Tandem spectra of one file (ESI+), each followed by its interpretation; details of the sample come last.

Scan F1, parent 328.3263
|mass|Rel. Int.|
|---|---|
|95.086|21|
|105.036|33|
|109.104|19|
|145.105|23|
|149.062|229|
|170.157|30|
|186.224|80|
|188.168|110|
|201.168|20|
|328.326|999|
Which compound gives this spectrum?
By mass alone: 95.086 C7H11+. Formula: undetermined. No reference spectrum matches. Retention 326 s.

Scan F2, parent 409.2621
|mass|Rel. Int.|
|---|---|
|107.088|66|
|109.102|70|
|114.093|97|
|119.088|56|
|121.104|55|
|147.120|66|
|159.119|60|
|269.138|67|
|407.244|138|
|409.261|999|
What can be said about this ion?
By mass alone: 109.102 C8H13+. Formula: undetermined. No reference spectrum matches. Retention 329 s.

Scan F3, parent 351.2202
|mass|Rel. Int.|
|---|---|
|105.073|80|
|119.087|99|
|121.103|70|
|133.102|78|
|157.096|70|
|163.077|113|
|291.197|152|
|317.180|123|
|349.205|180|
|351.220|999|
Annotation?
Tentative composition C20H31O5+. Retention 331 s.

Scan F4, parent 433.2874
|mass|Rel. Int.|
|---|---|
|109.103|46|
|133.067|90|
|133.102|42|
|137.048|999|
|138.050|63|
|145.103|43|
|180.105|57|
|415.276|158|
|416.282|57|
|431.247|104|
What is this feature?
Neutral losses: H2O to 415.276. Formula candidates: C25H41N2O2S+ 0.21. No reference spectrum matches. Retention 332 s.

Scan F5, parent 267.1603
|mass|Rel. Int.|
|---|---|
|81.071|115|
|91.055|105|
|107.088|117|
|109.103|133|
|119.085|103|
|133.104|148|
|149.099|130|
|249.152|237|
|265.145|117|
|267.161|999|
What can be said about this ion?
Composition C15H23O4+; not identified further. Retention 332 s.

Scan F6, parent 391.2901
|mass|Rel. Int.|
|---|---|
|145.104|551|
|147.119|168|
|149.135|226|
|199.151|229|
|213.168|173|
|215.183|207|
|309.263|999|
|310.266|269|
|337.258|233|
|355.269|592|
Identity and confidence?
Neutral losses: 2 H2O to 355.269, 3 H2O to 337.258. Formula candidates: C21H43O4S+ 0.17. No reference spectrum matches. Retention 336 s.

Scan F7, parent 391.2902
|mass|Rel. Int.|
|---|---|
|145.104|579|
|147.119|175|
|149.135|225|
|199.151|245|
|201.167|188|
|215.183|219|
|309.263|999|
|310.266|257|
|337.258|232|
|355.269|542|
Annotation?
Neutral losses: 2 H2O to 355.269, 3 H2O to 337.258. Formula candidates: C21H43O4S+ 0.18. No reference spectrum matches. Retention 337 s.

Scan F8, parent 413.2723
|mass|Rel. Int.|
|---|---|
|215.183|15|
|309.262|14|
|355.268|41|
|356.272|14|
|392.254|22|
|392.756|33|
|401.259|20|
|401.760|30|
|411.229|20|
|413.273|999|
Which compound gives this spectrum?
Formula: undetermined. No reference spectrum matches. Retention 338 s.

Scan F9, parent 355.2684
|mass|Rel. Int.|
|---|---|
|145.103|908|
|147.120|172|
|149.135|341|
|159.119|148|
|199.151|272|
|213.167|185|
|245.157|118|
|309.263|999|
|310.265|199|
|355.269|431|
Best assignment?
Neutral losses: CH2O2 to 309.263. Formula: undetermined. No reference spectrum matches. Retention 338 s.

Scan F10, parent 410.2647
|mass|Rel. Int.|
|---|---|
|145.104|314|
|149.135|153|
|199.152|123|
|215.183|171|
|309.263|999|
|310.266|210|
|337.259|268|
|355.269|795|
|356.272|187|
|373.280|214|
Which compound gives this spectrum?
Formula: undetermined. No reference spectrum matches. Retention 339 s.

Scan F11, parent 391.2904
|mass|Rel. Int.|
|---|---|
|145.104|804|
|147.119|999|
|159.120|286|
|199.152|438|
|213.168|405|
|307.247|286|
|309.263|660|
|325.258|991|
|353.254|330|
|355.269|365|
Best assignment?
Neutral losses: 2 H2O to 355.269. Formula candidates: C21H43O4S+ 0.08. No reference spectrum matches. Retention 341 s.

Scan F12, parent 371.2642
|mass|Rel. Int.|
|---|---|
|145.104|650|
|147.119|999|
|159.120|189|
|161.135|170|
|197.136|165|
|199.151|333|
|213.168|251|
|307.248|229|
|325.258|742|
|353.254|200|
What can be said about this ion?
Neutral losses: H2O to 353.254, CH2O2 to 325.258, CH2O2 + H2O to 307.248. Formula candidates: C21H39O3S+ 0.21. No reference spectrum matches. Retention 341 s.

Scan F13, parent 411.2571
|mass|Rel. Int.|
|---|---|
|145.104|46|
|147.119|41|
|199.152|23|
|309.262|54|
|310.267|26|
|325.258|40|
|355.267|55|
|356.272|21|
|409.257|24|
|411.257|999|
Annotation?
Neutral losses: C3H2O3 to 325.258. Formula candidates: C23H39O4S+ 0.19. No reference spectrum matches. Retention 341 s.

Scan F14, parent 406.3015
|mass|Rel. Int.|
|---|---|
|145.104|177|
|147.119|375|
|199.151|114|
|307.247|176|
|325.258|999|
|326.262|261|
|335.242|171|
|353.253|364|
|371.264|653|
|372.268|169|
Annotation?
Neutral losses: H2O + NH3 to 371.264. Formula candidates: C21H44NO4S+ 0.11. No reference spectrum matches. Retention 341 s.

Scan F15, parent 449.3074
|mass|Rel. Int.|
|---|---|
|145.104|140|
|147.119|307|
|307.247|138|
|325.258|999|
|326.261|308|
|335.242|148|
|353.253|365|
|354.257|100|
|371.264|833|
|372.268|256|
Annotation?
Formula candidates: C27H45O3S+ 0.18. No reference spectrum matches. Retention 342 s.

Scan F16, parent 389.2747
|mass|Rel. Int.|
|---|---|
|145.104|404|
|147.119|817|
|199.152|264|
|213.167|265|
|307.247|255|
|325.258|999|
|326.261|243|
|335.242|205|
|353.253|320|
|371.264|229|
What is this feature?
Neutral losses: H2O to 371.264, 2 H2O to 353.253, 3 H2O to 335.242, CH2O2 + H2O to 325.258. Formula candidates: C21H41O4S+ 0.11. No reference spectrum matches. Retention 344 s.

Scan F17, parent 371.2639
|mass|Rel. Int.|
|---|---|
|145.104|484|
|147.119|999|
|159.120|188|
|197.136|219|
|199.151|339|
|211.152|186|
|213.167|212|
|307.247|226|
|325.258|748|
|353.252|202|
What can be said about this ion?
Neutral losses: H2O to 353.252, CH2O2 to 325.258, CH2O2 + H2O to 307.247. Formula candidates: C21H39O3S+ 0.23. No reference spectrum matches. Retention 344 s.

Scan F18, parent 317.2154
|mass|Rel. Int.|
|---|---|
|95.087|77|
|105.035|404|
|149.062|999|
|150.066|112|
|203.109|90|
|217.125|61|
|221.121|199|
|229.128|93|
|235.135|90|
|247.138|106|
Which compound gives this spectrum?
Formula candidates: C17H33O3S+ 0.37. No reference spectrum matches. Retention 347 s.

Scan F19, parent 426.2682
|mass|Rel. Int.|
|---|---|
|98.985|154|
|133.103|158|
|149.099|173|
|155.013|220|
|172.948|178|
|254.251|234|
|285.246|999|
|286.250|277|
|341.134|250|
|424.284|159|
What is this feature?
Neutral losses: C2H8NO4P to 285.246. Formula: undetermined. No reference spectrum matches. Retention 351 s.

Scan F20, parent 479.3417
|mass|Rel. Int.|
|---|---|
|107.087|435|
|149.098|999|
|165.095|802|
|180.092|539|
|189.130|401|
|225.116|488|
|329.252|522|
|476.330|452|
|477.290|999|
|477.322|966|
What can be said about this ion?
By mass alone: 107.087 C8H11+. Formula: undetermined. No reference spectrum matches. Retention 351 s.

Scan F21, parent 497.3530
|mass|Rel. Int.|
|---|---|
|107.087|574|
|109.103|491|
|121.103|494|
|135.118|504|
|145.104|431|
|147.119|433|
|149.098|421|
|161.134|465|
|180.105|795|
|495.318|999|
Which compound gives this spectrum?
By mass alone: 135.118 C10H15+, 107.087 C8H11+. Formula: undetermined. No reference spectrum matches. Retention 351 s.

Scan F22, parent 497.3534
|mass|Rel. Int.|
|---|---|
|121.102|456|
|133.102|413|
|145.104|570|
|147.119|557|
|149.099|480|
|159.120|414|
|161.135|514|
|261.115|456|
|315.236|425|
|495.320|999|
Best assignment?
By mass alone: 121.102 C9H13+. Formula: undetermined. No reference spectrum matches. Retention 353 s.

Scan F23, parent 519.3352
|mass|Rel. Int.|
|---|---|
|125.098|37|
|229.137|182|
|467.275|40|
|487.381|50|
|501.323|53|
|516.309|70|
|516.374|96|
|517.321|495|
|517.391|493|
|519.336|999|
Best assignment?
Neutral losses: H2O to 501.323. By mass alone: 125.098 C8H13O+. Formula: undetermined. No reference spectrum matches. Retention 353 s.

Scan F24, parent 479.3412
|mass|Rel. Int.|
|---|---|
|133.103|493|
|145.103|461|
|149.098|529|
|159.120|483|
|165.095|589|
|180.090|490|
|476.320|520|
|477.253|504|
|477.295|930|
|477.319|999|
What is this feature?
Formula: undetermined. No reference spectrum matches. Retention 354 s.

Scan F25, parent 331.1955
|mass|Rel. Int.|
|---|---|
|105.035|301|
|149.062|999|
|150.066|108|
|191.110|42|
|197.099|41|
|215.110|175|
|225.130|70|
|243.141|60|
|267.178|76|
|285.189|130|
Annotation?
Tentative composition C14H27N4O5+. The call may need more than this one scan. Some main peaks are unassigned, so the spectrum may be mixed. Retention 367 s.

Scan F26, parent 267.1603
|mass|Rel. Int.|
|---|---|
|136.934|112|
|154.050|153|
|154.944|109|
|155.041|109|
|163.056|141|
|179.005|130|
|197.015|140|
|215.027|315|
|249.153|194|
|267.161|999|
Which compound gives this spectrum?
Tentative composition C15H23O4+. This scan alone may not settle the call. Some main peaks are unassigned, so the spectrum may be mixed. Retention 367 s.

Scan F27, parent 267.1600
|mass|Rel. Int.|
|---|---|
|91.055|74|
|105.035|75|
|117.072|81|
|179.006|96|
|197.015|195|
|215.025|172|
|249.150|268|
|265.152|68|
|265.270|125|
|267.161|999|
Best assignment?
Likely formula C15H22O4 ([M+H]+, ion C15H23O4+). Retention 369 s.

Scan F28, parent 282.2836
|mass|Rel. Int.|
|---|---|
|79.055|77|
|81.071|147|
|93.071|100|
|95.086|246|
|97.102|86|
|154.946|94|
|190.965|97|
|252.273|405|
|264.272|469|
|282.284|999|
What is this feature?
Neutral losses: H2O to 264.272, CH2O to 252.273. By mass alone: 81.071 C6H9+, 79.055 C6H7+. Formula: undetermined. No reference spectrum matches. Retention 370 s.

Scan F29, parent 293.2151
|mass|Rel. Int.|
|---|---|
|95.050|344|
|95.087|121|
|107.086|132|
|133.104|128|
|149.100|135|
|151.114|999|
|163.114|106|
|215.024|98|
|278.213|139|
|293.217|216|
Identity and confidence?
By mass alone: 95.087 C7H11+. Formula: undetermined. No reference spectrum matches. Retention 372 s.

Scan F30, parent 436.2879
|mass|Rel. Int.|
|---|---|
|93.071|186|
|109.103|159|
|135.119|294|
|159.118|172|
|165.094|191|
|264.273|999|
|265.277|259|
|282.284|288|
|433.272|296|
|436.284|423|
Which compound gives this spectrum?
By mass alone: 93.071 C7H9+. Formula: undetermined. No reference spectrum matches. Retention 374 s.

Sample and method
Organism: Homo sapiens
Mass spectrometer: impact
Method: C18 reverse phase, positive ESI, Bruker Maxis Impact
Extract: methanol-water (1:1)
Clinical group: type 1 diabetes
Material: feces
Title: SEED Grants - - Fecal
Repository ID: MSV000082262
